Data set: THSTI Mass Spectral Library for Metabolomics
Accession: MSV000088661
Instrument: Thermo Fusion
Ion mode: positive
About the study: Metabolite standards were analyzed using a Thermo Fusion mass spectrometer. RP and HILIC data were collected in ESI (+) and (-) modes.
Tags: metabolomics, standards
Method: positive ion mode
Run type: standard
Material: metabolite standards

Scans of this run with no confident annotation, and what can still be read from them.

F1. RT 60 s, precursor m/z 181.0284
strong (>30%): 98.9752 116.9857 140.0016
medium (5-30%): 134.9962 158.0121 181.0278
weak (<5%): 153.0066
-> Probably not a sample metabolite as such: calcium adduct ion, CaC6H9N2O2+.

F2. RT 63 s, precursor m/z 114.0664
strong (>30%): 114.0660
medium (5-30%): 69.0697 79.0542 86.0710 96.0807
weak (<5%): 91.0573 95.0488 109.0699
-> Ion formula probably C4H8N3O+.

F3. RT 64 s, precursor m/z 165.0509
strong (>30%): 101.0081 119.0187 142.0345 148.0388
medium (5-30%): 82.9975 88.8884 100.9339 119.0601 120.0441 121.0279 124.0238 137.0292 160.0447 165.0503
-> Probably not a sample metabolite as such: magnesium adduct ion, MgC6H9N2O2+.

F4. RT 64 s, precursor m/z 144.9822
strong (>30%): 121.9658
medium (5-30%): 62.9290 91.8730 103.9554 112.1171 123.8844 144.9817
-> Reads as inorganic or metal-containing ion. This scan alone may not settle the call.

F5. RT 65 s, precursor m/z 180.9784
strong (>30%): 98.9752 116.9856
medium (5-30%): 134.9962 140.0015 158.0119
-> Reads as inorganic or metal-containing ion.

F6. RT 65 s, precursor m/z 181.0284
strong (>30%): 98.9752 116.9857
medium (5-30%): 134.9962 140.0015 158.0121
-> Probably not a sample metabolite as such: calcium adduct ion, CaC6H9N2O2+.

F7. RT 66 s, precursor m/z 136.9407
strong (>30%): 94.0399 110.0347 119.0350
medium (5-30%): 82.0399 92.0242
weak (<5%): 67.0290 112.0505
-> Not annotated.

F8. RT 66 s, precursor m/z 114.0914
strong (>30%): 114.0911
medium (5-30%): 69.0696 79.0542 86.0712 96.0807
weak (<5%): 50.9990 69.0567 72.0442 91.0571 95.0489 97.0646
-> [M+H]+ of C6H11NO; best candidate, uncertain: Caprolactam, OC1=NCCCCC1.
Fragment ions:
- 69.0696 = C5H9+
- 72.0442 = C3H6NO+
- 79.0542 = C6H7+
- 96.0807 = C6H10N+
- 97.0646 = C6H9O+
- 114.0911 = precursor
Structure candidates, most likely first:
- 0.53 Caprolactam, OC1=NCCCCC1 as [M+H]+
- 0.13 Aminocaproic acid, NCCCCCC(=O)O as [M+H-H2O]+
- 0.06 Cyclohexanone oxime, ON=C1CCCCC1 as [M+H]+
- 0.28 something else

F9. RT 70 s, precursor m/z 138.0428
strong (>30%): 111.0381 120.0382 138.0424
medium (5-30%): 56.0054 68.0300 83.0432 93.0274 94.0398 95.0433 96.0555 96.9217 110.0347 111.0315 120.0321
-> Mass differences fit H2O to 120.0321, HCN to 111.0315. Small ions: 110.0347 C4H4N3O+, 94.0398 C4H4N3+.

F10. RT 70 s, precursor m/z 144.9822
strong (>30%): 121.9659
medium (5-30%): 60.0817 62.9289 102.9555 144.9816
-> Reads as inorganic or metal-containing ion.

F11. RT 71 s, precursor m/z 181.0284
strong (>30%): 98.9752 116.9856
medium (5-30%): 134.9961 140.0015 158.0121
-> Probably not a sample metabolite as such: calcium adduct ion, CaC6H9N2O2+.

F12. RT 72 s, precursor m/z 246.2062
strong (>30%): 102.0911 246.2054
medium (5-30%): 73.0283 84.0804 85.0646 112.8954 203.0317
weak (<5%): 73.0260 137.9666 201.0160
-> Ion formula probably C13H28NO3+.
Fragment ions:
- 73.0283 = C3H5O2+
- 84.0804 = C5H10N+
- 85.0646 = C5H9O+
- 102.0911 = C5H12NO+
- 246.2054 = precursor
Structure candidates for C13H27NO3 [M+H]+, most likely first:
- 0.43 CC1(C)CC(OCCO)CC(C)(C)N1CCO
- 0.03 1,3-bis(2-hydroxyethyl)-2,2,6,6-tetramethylpiperidin-4-ol, CC1(C)CC(O)C(CCO)C(C)(C)N1CCO
- 0.54 something else

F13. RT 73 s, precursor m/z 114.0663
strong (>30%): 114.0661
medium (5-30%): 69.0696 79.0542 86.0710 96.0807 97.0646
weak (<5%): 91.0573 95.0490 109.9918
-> Ion formula probably C4H8N3O+.

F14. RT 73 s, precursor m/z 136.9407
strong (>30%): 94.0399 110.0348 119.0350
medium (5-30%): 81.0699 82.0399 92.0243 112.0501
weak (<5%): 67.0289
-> Unknown.

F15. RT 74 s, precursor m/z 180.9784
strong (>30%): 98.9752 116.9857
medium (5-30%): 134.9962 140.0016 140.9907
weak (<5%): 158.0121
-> Reads as inorganic or metal-containing ion.

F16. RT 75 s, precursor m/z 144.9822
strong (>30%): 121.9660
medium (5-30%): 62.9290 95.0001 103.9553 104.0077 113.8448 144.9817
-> Reads as inorganic or metal-containing ion.

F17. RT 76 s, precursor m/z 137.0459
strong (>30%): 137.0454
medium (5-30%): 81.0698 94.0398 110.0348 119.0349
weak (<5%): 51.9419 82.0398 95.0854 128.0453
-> [M+H]+ of C5H4N4O; best candidate, uncertain: Hypoxanthine, Oc1ncnc2nc[nH]c12. Class: Imidazopyrimidines.
Fragment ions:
- 82.0398 = C3H4N3+
- 94.0398 = C4H4N3+
- 110.0348 = C4H4N3O+
- 119.0349 = C5H3N4+
- 137.0454 = precursor
Structure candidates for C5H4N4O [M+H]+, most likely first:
- 0.68 Hypoxanthine, Oc1ncnc2nc[nH]c12
- 0.07 Allopurinol, Oc1ncnc2n[nH]cc12
- 0.25 something else

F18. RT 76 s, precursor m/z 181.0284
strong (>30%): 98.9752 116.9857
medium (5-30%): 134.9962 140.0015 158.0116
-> Probably not a sample metabolite as such: calcium adduct ion, CaC6H9N2O2+.

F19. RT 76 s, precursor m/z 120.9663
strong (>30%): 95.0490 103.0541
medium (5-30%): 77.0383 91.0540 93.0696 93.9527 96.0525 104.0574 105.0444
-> Unknown.

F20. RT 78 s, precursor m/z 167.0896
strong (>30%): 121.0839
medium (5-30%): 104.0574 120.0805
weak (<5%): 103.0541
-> The ion is C9H12NO2+. What was isolated is the M+1 isotope of that ion.

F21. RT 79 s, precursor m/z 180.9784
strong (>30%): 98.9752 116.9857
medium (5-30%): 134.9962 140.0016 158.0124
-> Reads as inorganic or metal-containing ion.

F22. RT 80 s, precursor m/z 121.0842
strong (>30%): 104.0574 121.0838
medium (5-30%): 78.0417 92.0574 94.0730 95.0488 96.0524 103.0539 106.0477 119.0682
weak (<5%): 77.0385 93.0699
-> The ion is C8H10N+. What was isolated is the M+1 isotope of that ion.

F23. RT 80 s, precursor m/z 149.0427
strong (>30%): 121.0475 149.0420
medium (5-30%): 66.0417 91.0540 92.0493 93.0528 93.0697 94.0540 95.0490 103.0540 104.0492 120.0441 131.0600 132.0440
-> The ion is C8H6NO2+. What was isolated is the M+1 isotope of that ion.

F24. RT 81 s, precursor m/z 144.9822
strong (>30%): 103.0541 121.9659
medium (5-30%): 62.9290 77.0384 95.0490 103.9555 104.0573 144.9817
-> Reads as inorganic or metal-containing ion. This scan alone may not settle the call.

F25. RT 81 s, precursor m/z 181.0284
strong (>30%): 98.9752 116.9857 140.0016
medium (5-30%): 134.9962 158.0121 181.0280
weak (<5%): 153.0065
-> Probably not a sample metabolite as such: calcium adduct ion, CaC6H9N2O2+.

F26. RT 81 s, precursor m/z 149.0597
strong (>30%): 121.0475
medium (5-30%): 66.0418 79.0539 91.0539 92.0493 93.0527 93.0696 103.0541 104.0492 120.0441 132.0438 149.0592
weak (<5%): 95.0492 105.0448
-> Ion formula probably C9H9O2+. Much of the strong signal is not assigned to this ion.

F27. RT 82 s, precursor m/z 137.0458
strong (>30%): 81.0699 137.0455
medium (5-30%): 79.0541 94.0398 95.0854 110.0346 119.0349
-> [M+H]+ of C5H4N4O; best candidate, uncertain: Hypoxanthine, Oc1ncnc2nc[nH]c12.

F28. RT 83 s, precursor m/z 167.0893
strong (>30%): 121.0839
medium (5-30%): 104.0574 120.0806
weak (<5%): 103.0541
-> Ion formula probably C9H12NO2+. What was isolated is the M+1 isotope of that ion.

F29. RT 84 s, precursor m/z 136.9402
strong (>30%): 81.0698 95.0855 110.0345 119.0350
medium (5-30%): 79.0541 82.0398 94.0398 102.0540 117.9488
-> Unknown.
